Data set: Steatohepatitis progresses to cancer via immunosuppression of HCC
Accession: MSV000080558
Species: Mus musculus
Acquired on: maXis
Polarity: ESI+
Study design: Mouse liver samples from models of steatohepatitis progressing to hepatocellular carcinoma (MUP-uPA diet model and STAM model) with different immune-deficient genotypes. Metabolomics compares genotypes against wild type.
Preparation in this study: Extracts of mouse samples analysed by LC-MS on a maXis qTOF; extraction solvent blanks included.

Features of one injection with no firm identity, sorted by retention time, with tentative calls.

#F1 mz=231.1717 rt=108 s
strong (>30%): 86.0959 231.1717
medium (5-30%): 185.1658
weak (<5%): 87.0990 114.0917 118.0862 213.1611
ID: [M+H]+ of C11H22N2O3; a weak lead is H-Ile-Val-OH, CCC(C)C(N)C(=O)NC(C(=O)O)C(C)C or something close to it. Class: Carboxylic acids and derivatives. Estimated probability 0.55.
Possible structures for C11H22N2O3 [M+H]+ (probability): H-Ile-Val-OH, CCC(C)C(N)C(=O)NC(C(=O)O)C(C)C: 0.50; Leucylvaline, CC(C)CC(N)C(=O)NC(C(=O)O)C(C)C: 0.06; something else: 0.44
Assigned peaks: 231.1717: C11H23N2O3+ precursor; 213.1611: C11H21N2O2+ (H2O lost); 185.1658: C10H21N2O+ (CH2O2 lost); 118.0862: C5H12NO2+ (C6H11NO lost); 114.0917: C6H12NO+ (C5H11NO2 lost); 86.0959: C5H12N+ (C6H11NO3 lost)

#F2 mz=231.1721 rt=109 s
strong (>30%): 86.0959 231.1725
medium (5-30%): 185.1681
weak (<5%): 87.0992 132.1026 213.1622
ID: C11H23N2O3+; most likely C11H22N2O3 as [M+H]+. No structure assigned. Class: Carboxylic acids and derivatives. Estimated probability 0.99.
Possible structures for C11H22N2O3 [M+H]+ (probability): CCCCNCC(=O)NC(C(=O)O)C(C)C: 0.30; Leucylvaline, CC(C)CC(N)C(=O)NC(C(=O)O)C(C)C: 0.12; H-Ile-Val-OH, CCC(C)C(N)C(=O)NC(C(=O)O)C(C)C: 0.07; Valylleucine, CC(C)CC(NC(=O)C(N)C(C)C)C(=O)O: 0.04; something else: 0.47
Assigned peaks: 231.1725: C11H23N2O3+ precursor; 213.1622: C11H21N2O2+ (H2O lost); 132.1026: C6H14NO2+ (C5H9NO lost); 86.0959: C5H12N+ (C6H11NO3 lost)

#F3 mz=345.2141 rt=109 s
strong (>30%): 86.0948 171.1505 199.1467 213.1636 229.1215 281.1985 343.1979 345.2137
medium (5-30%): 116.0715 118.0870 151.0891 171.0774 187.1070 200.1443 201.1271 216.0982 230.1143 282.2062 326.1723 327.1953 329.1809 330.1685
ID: Best ion formula, uncertain: C15H29N4O5+. Another ion of the same compound would help confirm this. Estimated probability 0.68.
Assigned peaks: 345.2137: C15H29N4O5+ precursor; 329.1809: C14H25N4O5+ (CH4 lost); 281.1985: C14H25N4O2+ (CH2O2 + H2O lost); 230.1143: C9H16N3O4+ (C6H13NO lost); 216.0982: C8H14N3O4+ (C7H15NO lost); 200.1443: C14H18N+ (CH11N3O5 lost); 199.1467: C10H19N2O2+ (C5H10N2O3 lost); 187.1070: C8H15N2O3+ (C7H14N2O2 lost); 171.1505: C9H19N2O+ (C6H10N2O4 lost); 171.0774: C7H11N2O3+ (C8H18N2O2 lost); 118.0870: C5H12NO2+; 116.0715: C5H10NO2+

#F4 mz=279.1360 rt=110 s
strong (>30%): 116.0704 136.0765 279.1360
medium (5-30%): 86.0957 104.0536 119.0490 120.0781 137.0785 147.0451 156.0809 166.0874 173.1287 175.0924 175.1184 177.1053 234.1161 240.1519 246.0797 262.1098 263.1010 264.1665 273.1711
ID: [M+H]+ of C14H18N2O4; a weak lead is tyrosyl-proline, NC(Cc1ccc(O)cc1)C(=O)N1CCCC1C(=O)O or something close to it. Estimated probability 0.64.
Possible structures for C14H18N2O4 [M+H]+ (probability): tyrosyl-proline, NC(Cc1ccc(O)cc1)C(=O)N1CCCC1C(=O)O: 0.42; something else: 0.58
Assigned peaks: 279.1360: C14H19N2O4+ precursor; 263.1010: C13H15N2O4+ (CH4 lost); 262.1098: C14H16NO4+ (NH3 lost); 234.1161: C13H16NO3+ (CH3NO lost); 166.0874: C9H12NO2+ (C5H7NO2 lost); 156.0809: C11H10N+ (C3H9NO4 lost); 147.0451: C9H7O2+ (C5H12N2O2 lost); 136.0765: C8H10NO+ (C6H9NO3 lost); 119.0490: C8H7O+ (C6H12N2O3 lost); 116.0704: C5H10NO2+ (C9H9NO2 lost); 86.0957: C5H12N+ (C9H7NO4 lost)

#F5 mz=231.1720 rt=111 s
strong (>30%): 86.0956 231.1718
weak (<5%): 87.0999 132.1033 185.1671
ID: [M+H]+ of C11H22N2O3; a weak lead is H-Ile-Val-OH, CCC(C)C(N)C(=O)NC(C(=O)O)C(C)C or something close to it. Class: Carboxylic acids and derivatives. Estimated probability 0.51.
Possible structures for C11H22N2O3 [M+H]+ (probability): H-Ile-Val-OH, CCC(C)C(N)C(=O)NC(C(=O)O)C(C)C: 0.51; Leucylvaline, CC(C)CC(N)C(=O)NC(C(=O)O)C(C)C: 0.06; something else: 0.43
Assigned peaks: 231.1718: C11H23N2O3+ precursor; 185.1671: C10H21N2O+ (CH2O2 lost); 132.1033: C6H14NO2+ (C5H9NO lost); 86.0956: C5H12N+ (C6H11NO3 lost)

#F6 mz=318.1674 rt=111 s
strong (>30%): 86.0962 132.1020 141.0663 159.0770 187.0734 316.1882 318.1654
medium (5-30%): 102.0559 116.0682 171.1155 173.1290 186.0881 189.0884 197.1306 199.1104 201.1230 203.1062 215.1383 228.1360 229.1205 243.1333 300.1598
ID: C13H24N3O6+; most likely C13H23N3O6 as [M+H]+. No structure assigned. Estimated probability 0.82.
Possible structures for C13H23N3O6 [M+H]+ (probability): Asp-Ala-Ile, CCC(C)C(NC(=O)C(C)NC(=O)C(N)CC(=O)O)C(=O)O: 0.14; Gly-Glu-Ile, CCC(C)C(NC(=O)C(CCC(=O)O)NC(=O)CN)C(=O)O: 0.11; Ala-Asp-Leu, CC(C)CC(NC(=O)C(CC(=O)O)NC(=O)C(C)N)C(=O)O: 0.08; Glu-Gly-Ile, CCC(C)C(NC(=O)CNC(=O)C(N)CCC(=O)O)C(=O)O: 0.06; Gly-Glu-Leu, CC(C)CC(NC(=O)C(CCC(=O)O)NC(=O)CN)C(=O)O: 0.05; something else: 0.56
Assigned peaks: 318.1654: C13H24N3O6+ precursor; 300.1598: C13H22N3O5+ (H2O lost); 243.1333: C11H19N2O4+ (C2H5NO2 lost); 229.1205: C10H17N2O4+ (C3H7NO2 lost); 228.1360: C10H18N3O3+ (C3H6O3 lost); 215.1383: C10H19N2O3+ (C3H5NO3 lost); 201.1230: C9H17N2O3+ (C4H7NO3 lost); 199.1104: C9H15N2O3+ (C4H9NO3 lost); 197.1306: C10H17N2O2+ (C3H7NO4 lost); 189.0884: C7H13N2O4+ (C6H11NO2 lost); 187.0734: C7H11N2O4+ (C6H13NO2 lost); 186.0881: C7H12N3O3+ (C6H12O3 lost); 173.1290: C8H17N2O2+ (C5H7NO4 lost); 159.0770: C6H11N2O3+ (C7H13NO3 lost); 141.0663: C6H9N2O2+ (C7H15NO4 lost); 132.1020: C6H14NO2+ (C7H10N2O4 lost); 102.0559: C4H8NO2+; 86.0962: C5H12N+

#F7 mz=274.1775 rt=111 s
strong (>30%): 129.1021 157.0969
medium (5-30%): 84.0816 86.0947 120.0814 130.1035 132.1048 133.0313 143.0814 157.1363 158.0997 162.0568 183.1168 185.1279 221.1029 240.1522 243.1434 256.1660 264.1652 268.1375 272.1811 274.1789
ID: Best ion formula, uncertain: C12H24N3O4+. Estimated probability 0.61.
Possible structures for C12H23N3O4 [M+H]+ (probability): Gly-Val-Val, CC(C)C(NC(=O)C(NC(=O)CN)C(C)C)C(=O)O: 0.15; something else: 0.85
Assigned peaks: 274.1789: C12H24N3O4+ precursor; 256.1660: C12H22N3O3+ (H2O lost); 185.1279: C9H17N2O2+ (C3H7NO2 lost); 157.0969: C7H13N2O2+ (C5H11NO2 lost); 143.0814: C6H11N2O2+ (C6H13NO2 lost); 129.1021: C6H13N2O+ (C6H11NO3 lost); 120.0814: C8H10N+ (C4H14N2O4 lost); 84.0816: C5H10N+ (C7H14N2O4 lost)

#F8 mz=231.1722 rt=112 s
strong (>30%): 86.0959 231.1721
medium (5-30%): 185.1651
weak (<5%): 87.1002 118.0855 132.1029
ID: [M+H]+ of C11H22N2O3; a weak lead is H-Ile-Val-OH, CCC(C)C(N)C(=O)NC(C(=O)O)C(C)C or something close to it. Class: Carboxylic acids and derivatives. Estimated probability 0.51.
Possible structures for C11H22N2O3 [M+H]+ (probability): H-Ile-Val-OH, CCC(C)C(N)C(=O)NC(C(=O)O)C(C)C: 0.51; Leucylvaline, CC(C)CC(N)C(=O)NC(C(=O)O)C(C)C: 0.06; something else: 0.43
Assigned peaks: 231.1721: C11H23N2O3+ precursor; 185.1651: C10H21N2O+ (CH2O2 lost); 132.1029: C6H14NO2+ (C5H9NO lost); 118.0855: C5H12NO2+ (C6H11NO lost); 86.0959: C5H12N+ (C6H11NO3 lost)
